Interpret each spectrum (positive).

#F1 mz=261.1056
(97.0648, 0.03) (113.0597, 0.04) (138.0914, 0.05)(C8H12NO+) (148.0837, 0.02) (155.1067, 0.05)
(164.0404, 0.07) (165.0482, 1.00)(C8H9N2S+ (C6H8O lost)) (166.0945, 0.06) (194.0893, 0.02) (201.0908, 0.02)
(212.0999, 0.03) (261.1054, 0.77)(C14H17N2OS+ (precursor))
What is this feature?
Best ion formula, uncertain: C14H17N2OS+. tR 351 s.
Possible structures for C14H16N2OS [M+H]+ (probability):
2-(1-methylbenzimidazol-2-yl)sulfanylcyclohexan-1-one, Cn1c(SC2CCCCC2=O)nc2ccccc21, p=0.16
2-[(6-methyl-1H-benzimidazol-2-yl)sulfanyl]cyclohexan-1-one, Cc1ccc2nc(SC3CCCCC3=O)[nH]c2c1, p=0.04
none of these, p=0.80

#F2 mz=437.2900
(81.0701, 0.07)(C6H9+) (87.0442, 0.16)(C4H7O2+) (89.0598, 1.00) (99.0805, 0.15)(C6H11O+) (107.0854, 0.03)
(131.0703, 0.04) (133.0860, 0.62) (143.1069, 0.04) (177.1124, 0.17) (239.1468, 0.03)
(283.1736, 0.04) (327.2008, 0.03) (359.1494, 0.03) (419.1685, 0.04)
Best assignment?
Best ion formula, uncertain: C25H41O6+. A better scan would help confirm this. tR 359 s.

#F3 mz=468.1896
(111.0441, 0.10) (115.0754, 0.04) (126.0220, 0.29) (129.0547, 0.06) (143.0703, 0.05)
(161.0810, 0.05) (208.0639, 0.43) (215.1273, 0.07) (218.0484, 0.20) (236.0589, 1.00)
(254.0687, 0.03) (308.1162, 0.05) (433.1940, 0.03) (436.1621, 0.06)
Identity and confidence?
Fragments with one fitting formula: 161.0810 C7H13O4+, 129.0547 C6H9O3+, 111.0441 C6H7O2+. Candidate ion formulas, none certain: C21H31N3O7P+, score 0.41. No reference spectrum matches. tR 360 s.

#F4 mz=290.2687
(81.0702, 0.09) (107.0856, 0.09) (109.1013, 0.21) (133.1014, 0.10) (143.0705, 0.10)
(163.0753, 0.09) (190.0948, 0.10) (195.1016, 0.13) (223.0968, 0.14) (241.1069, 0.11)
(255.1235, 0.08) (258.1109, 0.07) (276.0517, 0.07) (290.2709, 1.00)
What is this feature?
Fragments with one fitting formula: 81.0702 C6H9+. Formula: undetermined. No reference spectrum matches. tR 350 s.

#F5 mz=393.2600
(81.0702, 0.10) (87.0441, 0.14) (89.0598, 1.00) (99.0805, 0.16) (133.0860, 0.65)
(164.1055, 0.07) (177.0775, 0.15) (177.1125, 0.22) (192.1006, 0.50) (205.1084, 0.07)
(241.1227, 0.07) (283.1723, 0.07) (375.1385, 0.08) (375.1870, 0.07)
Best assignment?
Fragments with one fitting formula: 133.0860 C6H13O3+, 99.0805 C6H11O+, 89.0598 C4H9O2+, 87.0441 C4H7O2+, 81.0702 C6H9+. Formula: undetermined. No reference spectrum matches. tR 349 s.

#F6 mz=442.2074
(89.0600, 0.36)(C4H9O2+) (287.1272, 0.42) (301.1435, 0.48)(C18H21O4+) (329.1382, 0.73)(C19H21O5+) (343.1540, 0.43)(C20H23O5+ (CH9NO4 lost))
(347.1493, 0.59)(C19H23O6+ (C2H9NO3 lost)) (357.1335, 0.39)(C20H21O6+ (CH11NO3 lost)) (361.1647, 0.74)(C20H25O6+ (CH7NO3 lost)) (375.1447, 0.54)(C20H23O7+ (CH9NO2 lost)) (379.1810, 0.39)
(389.1585, 0.79)(C21H25O7+ (2 H2O + NH3 lost)) (393.1591, 0.45) (407.1727, 1.00) (425.1870, 0.50)
Identity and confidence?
Likely formula C21H28O9 ([M+NH4]+, ion C21H32NO9+). tR 352 s.

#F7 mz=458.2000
(89.0597, 0.56)(C4H9O2+) (117.0546, 0.41)(C5H9O3+) (133.0861, 0.40)(C6H13O3+) (285.1119, 0.42) (299.1273, 0.49)(C18H19O4+)
(317.1381, 0.43)(C18H21O5+) (331.1174, 0.50)(C18H19O6+) (345.1331, 0.70)(C19H21O6+) (363.1434, 0.71)(C19H23O7+ (C2H9NO3 lost)) (377.1591, 0.70)(C20H25O7+ (CH7NO3 lost))
(391.1366, 0.78) (405.1510, 0.68) (409.1484, 0.58)(C20H25O9+ (CH7NO lost)) (423.1629, 1.00)
Which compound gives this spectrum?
Likely formula C21H28O10 ([M+NH4]+, ion C21H32NO10+). tR 356 s.

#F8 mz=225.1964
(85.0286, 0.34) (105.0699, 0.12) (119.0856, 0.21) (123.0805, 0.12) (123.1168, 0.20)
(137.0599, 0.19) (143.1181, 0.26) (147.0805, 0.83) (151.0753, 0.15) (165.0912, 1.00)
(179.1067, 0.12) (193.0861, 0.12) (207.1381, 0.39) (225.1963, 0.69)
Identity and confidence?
Best ion formula, uncertain: C13H25N2O+. A better scan would help confirm this. Some main peaks are unassigned, so the spectrum may be mixed. tR 354 s.

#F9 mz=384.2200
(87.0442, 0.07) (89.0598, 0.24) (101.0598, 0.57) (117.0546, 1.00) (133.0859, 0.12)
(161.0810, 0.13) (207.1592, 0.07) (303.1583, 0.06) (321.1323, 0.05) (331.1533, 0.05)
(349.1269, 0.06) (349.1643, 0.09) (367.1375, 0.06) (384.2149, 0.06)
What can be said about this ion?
Fragments with one fitting formula: 161.0810 C7H13O4+, 133.0859 C6H13O3+, 117.0546 C5H9O3+, 101.0598 C5H9O2+, 89.0598 C4H9O2+, 87.0442 C4H7O2+. Candidate ion formulas, none certain: C20H34NO4S+, score 0.45. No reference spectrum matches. tR 348 s.

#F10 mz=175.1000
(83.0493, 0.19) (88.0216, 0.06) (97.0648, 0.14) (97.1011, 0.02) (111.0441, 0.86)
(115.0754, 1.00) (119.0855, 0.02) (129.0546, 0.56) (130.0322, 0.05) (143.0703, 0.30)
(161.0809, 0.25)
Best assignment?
Formula: undetermined. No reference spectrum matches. tR 354 s.

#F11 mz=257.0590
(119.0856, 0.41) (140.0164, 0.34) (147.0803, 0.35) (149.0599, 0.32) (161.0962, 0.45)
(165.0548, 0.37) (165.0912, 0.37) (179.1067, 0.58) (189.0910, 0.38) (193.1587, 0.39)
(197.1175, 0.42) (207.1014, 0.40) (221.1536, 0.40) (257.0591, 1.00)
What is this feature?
Fragments with one fitting formula: 119.0856 C9H11+. Formula: undetermined. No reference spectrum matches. tR 361 s.

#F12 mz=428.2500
(89.0598, 0.14)(C4H9O2+) (101.0598, 0.43)(C5H9O2+) (117.0547, 1.00)(C5H9O3+) (133.0861, 0.09)(C6H13O3+) (161.0811, 0.12)(C7H13O4+)
(315.1227, 0.08) (333.1333, 0.09) (347.1491, 0.10) (361.1281, 0.08) (365.1603, 0.08)
(375.1439, 0.08) (379.1369, 0.07) (393.1547, 0.16) (411.1636, 0.09)
What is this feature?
Likely formula C18H34O10 ([M+NH4]+, ion C18H38NO10+). A better scan would help confirm this. tR 359 s.

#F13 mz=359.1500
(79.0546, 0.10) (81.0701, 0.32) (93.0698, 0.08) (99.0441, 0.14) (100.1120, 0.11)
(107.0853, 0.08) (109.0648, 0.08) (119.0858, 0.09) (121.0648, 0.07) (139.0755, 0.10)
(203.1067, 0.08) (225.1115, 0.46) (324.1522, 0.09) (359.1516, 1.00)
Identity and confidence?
Fragments with one fitting formula: 121.0648 C8H9O+, 119.0858 C9H11+, 109.0648 C7H9O+, 107.0853 C8H11+, 100.1120 C6H14N+, 99.0441 C5H7O2+, 93.0698 C7H9+, 81.0701 C6H9+, 79.0546 C6H7+. Formula: undetermined. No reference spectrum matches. tR 353 s.

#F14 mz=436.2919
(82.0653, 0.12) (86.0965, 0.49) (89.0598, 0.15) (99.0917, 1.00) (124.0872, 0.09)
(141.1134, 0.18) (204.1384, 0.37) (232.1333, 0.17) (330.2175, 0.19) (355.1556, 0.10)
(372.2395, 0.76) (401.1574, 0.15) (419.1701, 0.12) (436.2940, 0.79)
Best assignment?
Fragments with one fitting formula: 141.1134 C6H13N4+, 124.0872 C6H10N3+, 99.0917 C5H11N2+, 89.0598 C4H9O2+, 86.0965 C5H12N+, 82.0653 C5H8N+. Candidate ion formulas, none certain: C22H38N5O4+, score 0.27. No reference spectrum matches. tR 357 s.

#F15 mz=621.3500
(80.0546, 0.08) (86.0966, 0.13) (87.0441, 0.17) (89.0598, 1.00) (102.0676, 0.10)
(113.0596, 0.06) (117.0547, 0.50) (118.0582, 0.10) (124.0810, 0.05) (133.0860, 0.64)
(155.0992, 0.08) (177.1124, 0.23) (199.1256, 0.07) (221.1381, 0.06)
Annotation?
Fragments with one fitting formula: 133.0860 C6H13O3+, 117.0547 C5H9O3+, 113.0596 C6H9O2+, 89.0598 C4H9O2+, 87.0441 C4H7O2+, 86.0966 C5H12N+. Formula: undetermined. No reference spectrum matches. tR 355 s.

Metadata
Source given for the study: environmental samples
Acquired on: Q Exactive
Extract: solid-phase extraction (PPL)
Material: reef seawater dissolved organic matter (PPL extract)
Setting: coral reef, Moorea
Data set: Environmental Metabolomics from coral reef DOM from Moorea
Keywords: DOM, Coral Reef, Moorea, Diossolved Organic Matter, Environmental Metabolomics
